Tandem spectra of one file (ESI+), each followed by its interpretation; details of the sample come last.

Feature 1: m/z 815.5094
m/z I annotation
81.0698 77 C6H9+
146.1207 48
167.1318 52
193.7750 51
252.1522 49
345.0811 51
500.9321 49
519.2717 63
549.2839 154 C34H37N4O3+
566.2947 62
567.2946 223 C34H39N4O4+
577.2783 171
592.3073 200 C38H42NO5+
593.3117 859 C36H41N4O4+
610.3146 226 C36H42N4O5+•
611.3225 794 C36H43N4O5+
815.5103 1000 C51H67N4O5+ precursor
Likely formula C51H66N4O5 ([M+H]+, ion C51H67N4O5+). Class: Tetrapyrroles and derivatives. Estimated probability 0.85. Observed at 622 s.

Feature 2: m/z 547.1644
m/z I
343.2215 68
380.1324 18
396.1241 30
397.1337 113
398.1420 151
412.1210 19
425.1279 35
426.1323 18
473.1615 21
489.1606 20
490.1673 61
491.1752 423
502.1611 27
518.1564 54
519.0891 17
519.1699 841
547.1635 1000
Neutral losses: CO to 519.1699. Candidate ion formulas, none certain: C28H27N4O6S+, score 0.12. Observed at 315 s.

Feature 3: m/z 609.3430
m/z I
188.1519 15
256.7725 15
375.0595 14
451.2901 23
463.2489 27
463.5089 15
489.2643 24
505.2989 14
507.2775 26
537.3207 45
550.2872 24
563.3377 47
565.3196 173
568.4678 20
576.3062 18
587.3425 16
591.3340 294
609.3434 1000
Neutral losses: CH2O2 to 563.3377. Candidate ion formulas, none certain: C37H45N4O4+, score 0.37. Observed at 470 s.

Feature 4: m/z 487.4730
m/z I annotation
81.0701 899 C6H9+
83.0857 622 C6H11+
85.0648 99 C5H9O+
95.0856 1000 C7H11+
97.1012 817 C7H13+
107.0858 115 C8H11+
109.1014 777 C8H13+
111.1170 411 C8H15+
121.1012 120 C9H13+
123.1168 271 C9H15+
125.1317 119 C9H17+
137.1326 121 C10H17+
165.1640 120 C12H21+
197.8787 91
258.0651 91
415.4325 380
433.4427 656
Tentatively triacontane-1,3,27,29-tetrol, CC(O)CC(O)CCCCCCCCCCCCCCCCCCCCCCCC(O)CCO or a related isomer (C30H62O4, [M+H]+). Estimated probability 0.51. Observed at 395 s.
Chance of each structure for C30H62O4 [M+H]+: triacontane-1,3,27,29-tetrol, CC(O)CC(O)CCCCCCCCCCCCCCCCCCCCCCCC(O)CCO 0.14; other 0.86

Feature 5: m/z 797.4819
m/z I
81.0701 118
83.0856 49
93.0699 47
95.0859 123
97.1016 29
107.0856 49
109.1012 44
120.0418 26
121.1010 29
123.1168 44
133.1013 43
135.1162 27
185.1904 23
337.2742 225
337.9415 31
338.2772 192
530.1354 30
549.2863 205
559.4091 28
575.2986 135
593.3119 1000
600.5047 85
Low-mass fragments fit 95.0859 C7H11+, 81.0701 C6H9+. Observed at 642 s.

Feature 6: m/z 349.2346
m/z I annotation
96.0453 49
123.0808 64 C8H11O+
179.1431 181 C12H19O+
227.9224 58
293.2090 66 C16H30NaO3+
349.2346 1000 C19H34NaO4+ precursor
Ion formula probably C19H34NaO4+. Another ion of the same compound would help confirm this. Estimated probability 0.82. Observed at 316 s.

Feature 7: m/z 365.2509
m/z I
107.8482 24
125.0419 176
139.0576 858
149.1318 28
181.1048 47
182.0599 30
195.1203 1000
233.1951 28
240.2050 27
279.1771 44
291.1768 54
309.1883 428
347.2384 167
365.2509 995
Neutral losses: C4H8 to 309.1883. Candidate ion formulas, none certain: C22H37O2S+, score 0.82. If C22H37O2S+: fragment formulas: 309.1883 C18H29O2S+, 291.1768 C18H27OS+, 279.1771 C17H27OS+, 195.1203 C12H19S+, 181.1048 C11H17S+, 139.0576 C8H11S+, 125.0419 C7H9S+. Observed at 366 s.

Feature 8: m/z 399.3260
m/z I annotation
83.0858 57 C6H11+
109.1011 45 C8H13+
120.1054 41
158.0873 42
173.0960 604 C12H13O+
175.1122 290 C12H15O+
187.1108 67 C13H15O+
191.1067 1000 C12H15O2+
201.1271 79 C14H17O+
213.1269 121 C15H17O+
215.1437 94 C15H19O+
229.1594 57 C16H21O+
239.7652 45
241.1589 72 C17H21O+
347.2292 49
381.3151 598 C27H41O+
384.0220 43
399.3267 384 C27H43O2+ precursor
Likely formula C27H42O2 ([M+H]+, ion C27H43O2+). Estimated probability 0.90. Observed at 458 s.
Chance of each structure for C27H42O2 [M+H]+: CC(C)CCCC(C)C1CCC2C3=C(CCC21C)C1(C)CCC(O)CC1=CC3=O 0.44; CC1=C(C=CC2=CCCC3(C)C2CCC3C(C)CCCC(C)C)CC(O)CC1=O 0.06; other 0.50

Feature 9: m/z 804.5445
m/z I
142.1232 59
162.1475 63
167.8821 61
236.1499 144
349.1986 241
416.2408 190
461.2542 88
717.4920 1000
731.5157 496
Ion formula probably C44H78NNaO8P+. What was isolated is the M+2 isotope of that ion. Observed at 519 s.

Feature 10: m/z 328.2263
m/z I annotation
81.0701 38 C6H9+
86.0968 40 C5H12N+
94.0652 484 C6H8N+
95.0855 114 C7H11+
107.0859 63 C8H11+
121.0652 43 C8H9O+
121.0888 52
136.1120 525 C9H14N+
143.0815 155
154.1225 57 C9H16NO+
173.0959 66 C12H13O+
175.1125 56 C12H15O+
188.1443 66 C13H18N+
192.9951 41
211.1440 279
216.1383 463 C14H18NO+
223.0049 364
246.0219 117
264.0316 83
292.1957 108
310.2173 559 C21H28NO+
328.2273 1000 C21H30NO2+ precursor
Likely formula C21H29NO2 ([M+H]+, ion C21H30NO2+). Estimated probability 0.82. Observed at 196 s.

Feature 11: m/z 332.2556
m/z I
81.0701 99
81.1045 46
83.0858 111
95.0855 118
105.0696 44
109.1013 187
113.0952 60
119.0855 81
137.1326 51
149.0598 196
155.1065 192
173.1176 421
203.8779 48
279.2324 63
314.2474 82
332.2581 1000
Low-mass fragments fit 173.1176 C9H17O3+, 155.1065 C9H15O2+, 137.1326 C10H17+, 119.0855 C9H11+, 109.1013 C8H13+, 105.0696 C8H9+, 95.0855 C7H11+, 83.0858 C6H11+, 81.0701 C6H9+. Candidate ion formulas, none certain: C16H34N3O4+, score 0.38. Observed at 251 s.

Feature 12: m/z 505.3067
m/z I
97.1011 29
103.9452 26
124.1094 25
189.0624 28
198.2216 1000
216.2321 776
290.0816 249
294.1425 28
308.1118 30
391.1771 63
Candidate ion formulas, none certain: C31H41N2O4+, score 0.55. If right, neutral C31H40N2O4, [M+H]+. If C31H41N2O4+: peaks explained: 290.0816 C18H12NO3+, 216.2321 C13H30NO+, 198.2216 C13H28N+. Observed at 228 s.

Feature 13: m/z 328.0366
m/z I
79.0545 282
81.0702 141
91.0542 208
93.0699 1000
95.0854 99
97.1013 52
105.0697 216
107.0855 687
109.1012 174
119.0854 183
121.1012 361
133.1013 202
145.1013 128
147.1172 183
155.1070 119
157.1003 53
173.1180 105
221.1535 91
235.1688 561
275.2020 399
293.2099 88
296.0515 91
Low-mass fragments fit 121.1012 C9H13+, 119.0854 C9H11+, 109.1012 C8H13+, 107.0855 C8H11+, 105.0697 C8H9+, 97.1013 C7H13+, 95.0854 C7H11+, 93.0699 C7H9+, 91.0542 C7H7+, 81.0702 C6H9+, 79.0545 C6H7+. Often a marker: 91.0542 (benzyl or tropylium); isomers are possible. Observed at 233 s.

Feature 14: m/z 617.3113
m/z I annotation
210.8011 50
555.3089 178 C35H40N4NaO+
581.2865 265
599.2983 1000 C36H40N4NaO3+
617.3094 445 C36H42N4NaO4+ precursor
Likely formula C36H42N4O4 ([M+Na]+, ion C36H42N4NaO4+). Class: Tetrapyrroles and derivatives. Another ion of the same compound would help confirm this. Estimated probability 0.80. Observed at 394 s.

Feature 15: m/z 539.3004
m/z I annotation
88.8787 7
140.0680 44
141.0715 12
409.2404 11
417.2962 13
418.3011 108
423.2558 33
436.3118 18
437.2344 26
451.2481 59 C28H35O5+
452.2986 16
465.2682 8
481.2609 8
492.2527 16
496.2823 18
510.2625 25 C30H38O7+•
511.3110 9
516.3140 8
521.2911 188 C32H41O6+
539.3011 1000 C32H43O7+ precursor
Ion formula probably C32H43O7+. Estimated probability 0.59. Observed at 320 s.

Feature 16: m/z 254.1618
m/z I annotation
125.0706 29
167.1181 67 C9H15N2O+
194.1291 129 C10H16N3O+
195.1129 1000 C10H15N2O2+
237.1357 59
254.1614 994 C11H20N5O2+ precursor
Tentatively Verpacamide A, NC(N)=NCCCC1NC(=O)C2CCCN2C1=O or a related isomer (C11H19N5O2, [M+H]+). Class: Carboxylic acids and derivatives. Estimated probability 0.60. Observed at 26 s.
Chance of each structure for C11H19N5O2 [M+H]+: Verpacamide A, NC(N)=NCCCC1NC(=O)C2CCCN2C1=O 0.60; other 0.40

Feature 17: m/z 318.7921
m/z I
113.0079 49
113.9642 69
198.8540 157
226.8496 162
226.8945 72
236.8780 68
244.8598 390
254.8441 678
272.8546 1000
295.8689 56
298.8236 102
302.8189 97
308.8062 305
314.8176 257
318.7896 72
Likely inorganic or metal-containing ion. Estimated probability 0.80. Observed at 835 s.

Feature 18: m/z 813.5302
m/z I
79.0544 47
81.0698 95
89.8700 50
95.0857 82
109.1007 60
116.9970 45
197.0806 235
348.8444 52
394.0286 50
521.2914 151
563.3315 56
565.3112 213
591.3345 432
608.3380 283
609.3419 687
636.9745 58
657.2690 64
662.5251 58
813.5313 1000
Low-mass fragments fit 109.1007 C8H13+, 95.0857 C7H11+, 81.0698 C6H9+, 79.0544 C6H7+. Observed at 684 s.

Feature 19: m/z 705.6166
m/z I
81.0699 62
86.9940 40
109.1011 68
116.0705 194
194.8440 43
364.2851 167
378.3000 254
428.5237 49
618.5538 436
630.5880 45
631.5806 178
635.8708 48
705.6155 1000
Low-mass fragments fit 116.0705 C5H10NO2+, 109.1011 C8H13+, 81.0699 C6H9+. Observed at 651 s.

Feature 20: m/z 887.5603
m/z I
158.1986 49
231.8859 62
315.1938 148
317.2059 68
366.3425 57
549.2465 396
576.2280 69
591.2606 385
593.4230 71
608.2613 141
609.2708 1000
Ion formula probably C55H73N4O6+. What was isolated is the M+2 isotope of that ion. Estimated probability 0.61. Observed at 624 s.

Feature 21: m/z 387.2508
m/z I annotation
111.0445 35 C6H7O2+
137.0593 135 C8H9O2+
191.1033 28 C10H16NaO2+
213.1187 25
231.1739 44 C16H23O+
277.1801 305 C17H25O3+
295.1909 83 C17H27O4+
305.7747 24
353.7322 27
387.2505 1000 C22H36NaO4+ precursor
Ion formula probably C22H36NaO4+. Estimated probability 0.73. Observed at 278 s.

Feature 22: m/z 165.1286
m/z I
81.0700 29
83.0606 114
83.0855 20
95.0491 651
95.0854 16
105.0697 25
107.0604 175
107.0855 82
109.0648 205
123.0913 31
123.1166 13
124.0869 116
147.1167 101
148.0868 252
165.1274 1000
Low-mass fragments fit 147.1167 C11H15+, 109.0648 C7H9O+, 107.0855 C8H11+, 95.0491 C6H7O+. Observed at 621 s.

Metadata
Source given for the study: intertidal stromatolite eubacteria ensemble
MS platform: Q Exactive
Preparation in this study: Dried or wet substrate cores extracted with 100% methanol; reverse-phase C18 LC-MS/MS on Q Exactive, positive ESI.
Core depth: top
Material: stromatolite substrate core
Extract: methanol (100%)
Method: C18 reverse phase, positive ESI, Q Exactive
Setting: Lower of pool
Time: day 2
Dataset: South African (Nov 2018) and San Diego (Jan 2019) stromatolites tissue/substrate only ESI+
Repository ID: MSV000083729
